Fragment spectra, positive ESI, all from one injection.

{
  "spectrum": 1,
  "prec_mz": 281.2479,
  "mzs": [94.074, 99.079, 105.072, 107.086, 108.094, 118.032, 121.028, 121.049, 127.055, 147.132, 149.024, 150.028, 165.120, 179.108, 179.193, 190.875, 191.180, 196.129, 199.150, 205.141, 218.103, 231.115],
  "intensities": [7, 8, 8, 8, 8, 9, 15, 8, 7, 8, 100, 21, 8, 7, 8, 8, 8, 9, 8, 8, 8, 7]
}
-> Ion formula probably C18H33O2+. Much of the strong signal is not assigned to this ion. Eluted at 1121 s.

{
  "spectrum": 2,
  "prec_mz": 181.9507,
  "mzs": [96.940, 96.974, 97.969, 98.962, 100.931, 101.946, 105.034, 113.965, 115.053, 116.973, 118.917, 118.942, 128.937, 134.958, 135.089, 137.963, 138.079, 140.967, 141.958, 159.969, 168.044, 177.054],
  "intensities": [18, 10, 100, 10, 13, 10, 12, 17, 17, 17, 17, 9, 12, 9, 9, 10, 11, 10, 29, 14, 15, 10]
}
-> Mass differences fit CO2 to 137.963. Eluted at 746 s.

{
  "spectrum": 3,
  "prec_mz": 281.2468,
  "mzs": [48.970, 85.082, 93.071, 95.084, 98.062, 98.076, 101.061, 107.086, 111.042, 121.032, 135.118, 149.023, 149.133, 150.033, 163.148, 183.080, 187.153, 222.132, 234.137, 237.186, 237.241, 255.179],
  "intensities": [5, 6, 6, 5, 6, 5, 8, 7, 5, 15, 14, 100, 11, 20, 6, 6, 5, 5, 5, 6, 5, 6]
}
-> By mass alone: 149.133 C11H17+, 135.118 C10H15+, 101.061 C5H9O2+, 93.071 C7H9+. Eluted at 880 s.

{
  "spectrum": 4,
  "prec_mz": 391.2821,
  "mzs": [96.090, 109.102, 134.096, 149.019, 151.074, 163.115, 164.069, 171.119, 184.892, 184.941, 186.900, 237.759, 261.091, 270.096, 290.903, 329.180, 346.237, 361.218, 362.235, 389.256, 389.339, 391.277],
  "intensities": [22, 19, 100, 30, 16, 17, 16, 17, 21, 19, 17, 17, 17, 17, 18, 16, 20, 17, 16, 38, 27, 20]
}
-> Ion formula probably C24H39O4+. A better scan would help confirm this. Much of the strong signal is not assigned to this ion. Eluted at 1134 s.

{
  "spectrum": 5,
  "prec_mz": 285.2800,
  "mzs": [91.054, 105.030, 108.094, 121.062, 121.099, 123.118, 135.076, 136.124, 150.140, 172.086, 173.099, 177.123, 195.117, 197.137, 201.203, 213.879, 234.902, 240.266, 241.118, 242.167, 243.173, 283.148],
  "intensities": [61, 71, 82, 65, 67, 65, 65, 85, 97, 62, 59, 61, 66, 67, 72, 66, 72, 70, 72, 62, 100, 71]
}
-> Ion formula probably C18H37O2+. A better scan would help confirm this. Much of the strong signal is not assigned to this ion. Eluted at 1134 s.

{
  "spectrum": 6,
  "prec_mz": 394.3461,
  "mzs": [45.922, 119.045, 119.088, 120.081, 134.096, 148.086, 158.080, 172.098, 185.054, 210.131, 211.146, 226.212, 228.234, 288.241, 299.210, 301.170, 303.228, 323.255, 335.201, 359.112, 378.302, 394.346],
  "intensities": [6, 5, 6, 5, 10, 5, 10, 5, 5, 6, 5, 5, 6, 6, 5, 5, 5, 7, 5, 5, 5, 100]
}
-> [M+H]+ of C28H43N; a weak lead is DODPA, CC(C)(C)CC(C)(C)c1ccc(Nc2ccc(C(C)(C)CC(C)(C)C)cc2)cc1 or something close to it. Eluted at 655 s.

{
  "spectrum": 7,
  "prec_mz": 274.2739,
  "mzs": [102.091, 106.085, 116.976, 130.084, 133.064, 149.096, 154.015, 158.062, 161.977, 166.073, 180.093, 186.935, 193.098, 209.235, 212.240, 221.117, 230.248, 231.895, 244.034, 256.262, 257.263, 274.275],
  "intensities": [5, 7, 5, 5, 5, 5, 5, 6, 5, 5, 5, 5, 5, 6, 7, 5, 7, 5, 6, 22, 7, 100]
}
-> Ion formula probably C16H36NO2+. Eluted at 840 s.

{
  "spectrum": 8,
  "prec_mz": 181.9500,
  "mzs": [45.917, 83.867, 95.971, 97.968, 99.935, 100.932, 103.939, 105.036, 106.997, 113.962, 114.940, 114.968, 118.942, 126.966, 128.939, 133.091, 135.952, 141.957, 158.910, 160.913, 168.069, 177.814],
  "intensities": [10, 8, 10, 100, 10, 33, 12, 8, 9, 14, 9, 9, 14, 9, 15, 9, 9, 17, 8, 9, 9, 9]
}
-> Likely inorganic or metal-containing ion. A better scan would help confirm this. Eluted at 781 s.

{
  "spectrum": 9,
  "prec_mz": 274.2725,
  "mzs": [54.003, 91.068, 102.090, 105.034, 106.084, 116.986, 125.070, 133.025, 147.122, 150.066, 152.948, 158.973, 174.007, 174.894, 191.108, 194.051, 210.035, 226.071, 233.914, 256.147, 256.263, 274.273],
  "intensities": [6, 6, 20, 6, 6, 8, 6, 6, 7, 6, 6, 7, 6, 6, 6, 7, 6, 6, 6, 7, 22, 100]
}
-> Ion formula probably C16H36NO2+. Eluted at 1080 s.

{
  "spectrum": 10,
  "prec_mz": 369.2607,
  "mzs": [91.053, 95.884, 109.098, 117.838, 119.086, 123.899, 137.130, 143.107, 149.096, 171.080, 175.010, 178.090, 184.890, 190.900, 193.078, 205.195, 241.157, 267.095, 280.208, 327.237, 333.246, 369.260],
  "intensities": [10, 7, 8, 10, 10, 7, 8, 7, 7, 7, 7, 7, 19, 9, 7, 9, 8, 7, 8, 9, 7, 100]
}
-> No confident match or formula. Eluted at 897 s.

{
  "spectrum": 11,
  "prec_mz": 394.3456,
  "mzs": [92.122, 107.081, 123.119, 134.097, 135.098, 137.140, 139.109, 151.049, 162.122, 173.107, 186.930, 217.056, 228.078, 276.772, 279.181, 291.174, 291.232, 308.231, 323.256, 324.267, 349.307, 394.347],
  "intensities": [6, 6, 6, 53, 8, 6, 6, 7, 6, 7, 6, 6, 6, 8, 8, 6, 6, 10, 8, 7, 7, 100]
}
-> Ion formula probably C28H44N+. A better scan would help confirm this. Eluted at 894 s.

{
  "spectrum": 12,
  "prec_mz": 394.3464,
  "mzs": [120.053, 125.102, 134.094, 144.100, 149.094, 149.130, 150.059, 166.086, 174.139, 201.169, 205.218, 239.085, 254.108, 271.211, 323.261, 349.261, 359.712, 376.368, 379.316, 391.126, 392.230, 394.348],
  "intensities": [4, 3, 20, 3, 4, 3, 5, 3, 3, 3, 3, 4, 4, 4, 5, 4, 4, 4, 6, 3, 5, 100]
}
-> Ion formula probably C28H44N+. A better scan would help confirm this. Eluted at 1133 s.

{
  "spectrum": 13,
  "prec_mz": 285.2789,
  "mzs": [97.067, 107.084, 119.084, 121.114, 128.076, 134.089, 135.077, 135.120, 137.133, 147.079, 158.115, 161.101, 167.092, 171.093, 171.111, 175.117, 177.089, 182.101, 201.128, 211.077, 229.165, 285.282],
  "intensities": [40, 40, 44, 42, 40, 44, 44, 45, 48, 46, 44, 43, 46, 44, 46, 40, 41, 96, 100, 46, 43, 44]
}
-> Ion formula probably C18H37O2+. A better scan would help confirm this. Much of the strong signal is not assigned to this ion. Eluted at 892 s.

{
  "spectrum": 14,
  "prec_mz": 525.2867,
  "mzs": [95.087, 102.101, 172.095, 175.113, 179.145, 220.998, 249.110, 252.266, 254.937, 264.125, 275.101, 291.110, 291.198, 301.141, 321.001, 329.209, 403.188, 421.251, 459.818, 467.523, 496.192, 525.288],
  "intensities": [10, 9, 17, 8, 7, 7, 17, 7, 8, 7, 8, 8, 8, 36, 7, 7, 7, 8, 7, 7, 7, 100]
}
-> By mass alone: 102.101 C4H12N3+, 95.087 C7H11+. Eluted at 635 s.

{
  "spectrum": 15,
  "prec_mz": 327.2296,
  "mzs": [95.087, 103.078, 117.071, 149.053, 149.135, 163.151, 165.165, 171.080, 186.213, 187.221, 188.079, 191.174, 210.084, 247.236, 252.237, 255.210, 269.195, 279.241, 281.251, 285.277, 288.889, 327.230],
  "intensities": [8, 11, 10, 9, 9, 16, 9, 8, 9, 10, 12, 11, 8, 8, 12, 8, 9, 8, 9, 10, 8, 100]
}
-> Composition C20H32NaO2+; not identified further. Another ion of the same compound would help confirm this. Eluted at 641 s.

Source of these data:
Acquired on: maXis
Sample metadata: run type: blank
Data set: Cave Bacteria Metabolic Profiling
Tags: Cave Bacteria
